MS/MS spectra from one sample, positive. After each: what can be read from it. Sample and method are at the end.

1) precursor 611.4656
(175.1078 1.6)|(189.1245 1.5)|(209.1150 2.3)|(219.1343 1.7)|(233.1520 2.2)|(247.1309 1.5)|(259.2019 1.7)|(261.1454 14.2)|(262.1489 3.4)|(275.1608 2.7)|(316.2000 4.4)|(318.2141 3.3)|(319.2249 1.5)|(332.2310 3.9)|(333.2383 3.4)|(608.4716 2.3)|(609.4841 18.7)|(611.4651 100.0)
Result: Best ion formula, uncertain: C39H63O5+. tR 571 s.
Assigned peaks: m/z 611.4651 C39H63O5+ (precursor); m/z 333.2383 C21H33O3+; m/z 332.2310 C21H32O3+•; m/z 319.2249 C20H31O3+; m/z 316.2000 C20H28O3+•; m/z 275.1608 C17H23O3+; m/z 261.1454 C16H21O3+; m/z 259.2019 C18H27O+; m/z 247.1309 C15H19O3+; m/z 233.1520 C15H21O2+; m/z 209.1150 C12H17O3+

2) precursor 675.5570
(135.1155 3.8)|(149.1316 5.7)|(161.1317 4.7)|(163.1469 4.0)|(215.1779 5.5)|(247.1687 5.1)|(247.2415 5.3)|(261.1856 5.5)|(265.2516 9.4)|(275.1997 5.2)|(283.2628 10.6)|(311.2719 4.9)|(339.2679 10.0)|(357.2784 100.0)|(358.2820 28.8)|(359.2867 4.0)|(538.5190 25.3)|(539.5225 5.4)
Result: Best ion formula, uncertain: C42H75O6+. A better scan would help confirm this. tR 571 s.

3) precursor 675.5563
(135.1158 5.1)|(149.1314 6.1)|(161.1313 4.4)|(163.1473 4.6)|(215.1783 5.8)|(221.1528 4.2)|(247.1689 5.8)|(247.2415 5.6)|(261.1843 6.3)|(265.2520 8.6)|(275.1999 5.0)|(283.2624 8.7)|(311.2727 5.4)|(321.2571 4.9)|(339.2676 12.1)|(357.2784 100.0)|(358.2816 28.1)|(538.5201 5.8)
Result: Best ion formula, uncertain: C42H75O6+. A better scan would help confirm this. tR 572 s.

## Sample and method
Organism: Homo sapiens
Acquired on: maXis
Study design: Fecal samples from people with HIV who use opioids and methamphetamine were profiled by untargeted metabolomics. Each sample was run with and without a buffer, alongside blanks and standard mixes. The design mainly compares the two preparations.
Preparation in this study: Feces extracted in 50% MeOH with sulfamethazine, diluted 10x, C18 reversed-phase UHPLC on a Bruker maXis Impact QTOF.
Material: feces
Extract: 50% methanol
Treatment: no buffer
Method: C18 RP-UHPLC, Bruker maXis Impact
Clinical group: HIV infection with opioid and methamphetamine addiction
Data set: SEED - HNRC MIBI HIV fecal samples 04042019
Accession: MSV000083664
